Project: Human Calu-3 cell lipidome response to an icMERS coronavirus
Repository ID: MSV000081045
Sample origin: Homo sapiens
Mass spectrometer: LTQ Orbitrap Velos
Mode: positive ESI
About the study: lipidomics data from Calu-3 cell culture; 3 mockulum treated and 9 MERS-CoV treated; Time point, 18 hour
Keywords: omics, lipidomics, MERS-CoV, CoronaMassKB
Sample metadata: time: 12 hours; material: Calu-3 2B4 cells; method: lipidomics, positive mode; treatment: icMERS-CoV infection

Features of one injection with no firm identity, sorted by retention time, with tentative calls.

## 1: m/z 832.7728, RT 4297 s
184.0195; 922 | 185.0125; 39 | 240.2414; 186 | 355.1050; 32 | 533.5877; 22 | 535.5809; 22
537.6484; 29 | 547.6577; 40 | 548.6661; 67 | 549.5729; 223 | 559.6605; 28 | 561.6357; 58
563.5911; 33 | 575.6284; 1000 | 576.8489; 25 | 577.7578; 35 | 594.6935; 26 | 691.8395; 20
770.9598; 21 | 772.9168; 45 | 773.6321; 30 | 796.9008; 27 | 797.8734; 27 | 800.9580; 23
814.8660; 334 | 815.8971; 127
Ion formula probably C53H102NO5+. This scan alone may not settle the call.

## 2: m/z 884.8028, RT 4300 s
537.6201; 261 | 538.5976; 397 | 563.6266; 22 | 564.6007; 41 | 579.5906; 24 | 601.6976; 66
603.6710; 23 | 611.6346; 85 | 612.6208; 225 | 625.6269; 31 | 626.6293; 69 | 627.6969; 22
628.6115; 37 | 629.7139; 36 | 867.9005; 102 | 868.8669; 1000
Ion formula probably C57H106NO5+. Another ion of the same compound would help confirm this. Some main peaks are unassigned, so the spectrum may be mixed.

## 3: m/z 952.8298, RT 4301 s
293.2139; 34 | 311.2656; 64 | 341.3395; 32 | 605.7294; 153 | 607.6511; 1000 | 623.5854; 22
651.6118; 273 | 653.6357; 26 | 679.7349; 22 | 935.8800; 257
Ion formula probably C61H110NO6+. This scan alone may not settle the call.

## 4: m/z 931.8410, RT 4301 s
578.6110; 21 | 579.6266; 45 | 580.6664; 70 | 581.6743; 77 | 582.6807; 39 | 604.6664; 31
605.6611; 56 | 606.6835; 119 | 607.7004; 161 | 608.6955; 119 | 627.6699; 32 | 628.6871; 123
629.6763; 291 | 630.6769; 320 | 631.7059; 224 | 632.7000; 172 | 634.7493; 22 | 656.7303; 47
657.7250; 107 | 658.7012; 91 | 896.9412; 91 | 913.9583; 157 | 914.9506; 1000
Ion formula probably C58H111N2O6+. Another ion of the same compound would help confirm this.

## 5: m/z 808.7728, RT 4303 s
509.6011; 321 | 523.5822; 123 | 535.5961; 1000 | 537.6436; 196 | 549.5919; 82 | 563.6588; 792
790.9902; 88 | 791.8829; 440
Ion formula probably C51H102NO5+. This scan alone may not settle the call. Some main peaks are unassigned, so the spectrum may be mixed.

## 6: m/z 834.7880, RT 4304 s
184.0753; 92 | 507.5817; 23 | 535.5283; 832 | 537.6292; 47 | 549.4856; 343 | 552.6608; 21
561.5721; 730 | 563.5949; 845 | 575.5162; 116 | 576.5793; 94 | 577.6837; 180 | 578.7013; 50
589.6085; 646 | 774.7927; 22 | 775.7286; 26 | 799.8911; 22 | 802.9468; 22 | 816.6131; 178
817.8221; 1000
Ion formula probably C53H104NO5+. This scan alone may not settle the call.

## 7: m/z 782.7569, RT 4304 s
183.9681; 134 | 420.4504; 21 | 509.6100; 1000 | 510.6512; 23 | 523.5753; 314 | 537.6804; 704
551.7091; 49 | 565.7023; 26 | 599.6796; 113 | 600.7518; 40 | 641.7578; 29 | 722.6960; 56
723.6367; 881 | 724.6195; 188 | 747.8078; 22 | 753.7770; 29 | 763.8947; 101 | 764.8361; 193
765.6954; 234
Ion formula probably C49H100NO5+. This scan alone may not settle the call.

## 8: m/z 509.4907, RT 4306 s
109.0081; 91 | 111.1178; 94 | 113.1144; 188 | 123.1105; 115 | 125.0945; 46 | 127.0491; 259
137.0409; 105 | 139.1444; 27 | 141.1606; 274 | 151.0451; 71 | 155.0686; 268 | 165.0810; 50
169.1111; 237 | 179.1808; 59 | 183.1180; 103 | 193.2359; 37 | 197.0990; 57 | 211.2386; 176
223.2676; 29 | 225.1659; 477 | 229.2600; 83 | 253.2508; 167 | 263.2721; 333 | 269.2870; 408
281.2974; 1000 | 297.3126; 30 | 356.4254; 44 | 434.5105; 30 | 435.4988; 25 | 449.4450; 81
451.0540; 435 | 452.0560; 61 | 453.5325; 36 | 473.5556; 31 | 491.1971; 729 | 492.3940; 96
Ion formula probably C33H65O3+. This scan alone may not settle the call. Some main peaks are unassigned, so the spectrum may be mixed.

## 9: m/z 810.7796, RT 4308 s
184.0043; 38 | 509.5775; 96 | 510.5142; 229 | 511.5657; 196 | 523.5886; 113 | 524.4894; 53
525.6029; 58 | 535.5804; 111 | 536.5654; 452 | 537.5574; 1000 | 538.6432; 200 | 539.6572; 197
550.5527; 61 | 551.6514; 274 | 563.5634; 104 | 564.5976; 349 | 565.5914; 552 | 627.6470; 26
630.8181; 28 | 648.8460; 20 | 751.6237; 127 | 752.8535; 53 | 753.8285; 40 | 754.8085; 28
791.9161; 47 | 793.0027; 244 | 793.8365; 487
Ion formula probably C51H102NO5+. What was isolated is the M+2 isotope of that ion.

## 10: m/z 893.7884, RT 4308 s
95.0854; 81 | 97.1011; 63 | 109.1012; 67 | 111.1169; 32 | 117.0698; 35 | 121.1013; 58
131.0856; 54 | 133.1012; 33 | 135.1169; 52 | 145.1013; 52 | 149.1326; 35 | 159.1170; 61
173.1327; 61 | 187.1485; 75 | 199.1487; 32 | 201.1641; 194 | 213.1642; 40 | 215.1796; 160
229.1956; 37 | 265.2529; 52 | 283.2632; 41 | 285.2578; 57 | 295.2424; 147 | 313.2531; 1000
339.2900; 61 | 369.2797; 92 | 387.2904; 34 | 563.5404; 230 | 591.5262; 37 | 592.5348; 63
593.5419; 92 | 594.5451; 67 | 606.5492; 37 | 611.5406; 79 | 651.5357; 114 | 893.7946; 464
Fragments with one fitting formula: 173.1327 C13H17+, 159.1170 C12H15+, 145.1013 C11H13+, 135.1169 C10H15+, 131.0856 C10H11+, 121.1013 C9H13+, 109.1012 C8H13+, 97.1011 C7H13+, 95.0854 C7H11+.

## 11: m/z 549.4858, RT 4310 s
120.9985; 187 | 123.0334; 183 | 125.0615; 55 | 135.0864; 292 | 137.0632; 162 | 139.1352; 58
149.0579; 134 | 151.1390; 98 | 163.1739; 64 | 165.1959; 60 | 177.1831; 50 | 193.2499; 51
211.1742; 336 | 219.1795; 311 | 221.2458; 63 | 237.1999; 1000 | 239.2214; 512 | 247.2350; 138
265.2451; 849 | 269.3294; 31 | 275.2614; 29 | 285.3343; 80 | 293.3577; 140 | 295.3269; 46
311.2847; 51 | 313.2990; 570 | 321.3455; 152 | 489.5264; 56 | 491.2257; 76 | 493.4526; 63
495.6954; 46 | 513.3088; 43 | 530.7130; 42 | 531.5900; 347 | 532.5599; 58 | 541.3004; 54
Ion formula C35H65O4+; adduct and structure open. This scan alone may not settle the call.

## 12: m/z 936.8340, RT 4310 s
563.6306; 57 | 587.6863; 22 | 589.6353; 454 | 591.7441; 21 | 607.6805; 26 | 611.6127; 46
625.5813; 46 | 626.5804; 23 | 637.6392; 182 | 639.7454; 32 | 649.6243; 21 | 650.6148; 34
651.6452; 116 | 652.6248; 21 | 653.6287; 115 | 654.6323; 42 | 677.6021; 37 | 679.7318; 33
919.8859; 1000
Ion formula probably C61H110NO5+. This scan alone may not settle the call.

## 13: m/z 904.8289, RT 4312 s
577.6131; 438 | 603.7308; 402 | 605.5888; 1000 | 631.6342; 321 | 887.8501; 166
Ion formula C57H110NO6+; adduct and structure open. This scan alone may not settle the call.

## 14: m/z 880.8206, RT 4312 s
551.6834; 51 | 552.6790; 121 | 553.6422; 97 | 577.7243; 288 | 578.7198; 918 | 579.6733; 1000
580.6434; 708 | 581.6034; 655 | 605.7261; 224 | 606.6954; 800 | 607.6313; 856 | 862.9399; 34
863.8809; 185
Ion formula probably C55H108NO6+. What was isolated is the M+2 isotope of that ion.

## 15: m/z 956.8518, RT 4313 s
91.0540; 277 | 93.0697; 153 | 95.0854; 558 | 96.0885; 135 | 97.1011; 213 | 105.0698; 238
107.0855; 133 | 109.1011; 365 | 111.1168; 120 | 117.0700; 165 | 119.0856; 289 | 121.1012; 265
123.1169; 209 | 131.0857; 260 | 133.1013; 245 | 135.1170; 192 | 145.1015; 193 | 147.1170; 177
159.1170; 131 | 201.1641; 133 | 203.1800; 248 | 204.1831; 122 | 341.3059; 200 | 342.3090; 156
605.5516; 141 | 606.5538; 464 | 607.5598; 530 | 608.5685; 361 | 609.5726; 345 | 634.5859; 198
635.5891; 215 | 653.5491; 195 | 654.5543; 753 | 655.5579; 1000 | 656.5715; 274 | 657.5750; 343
Ion formula probably C61H112NO6+. What was isolated is the M+2 isotope of that ion.
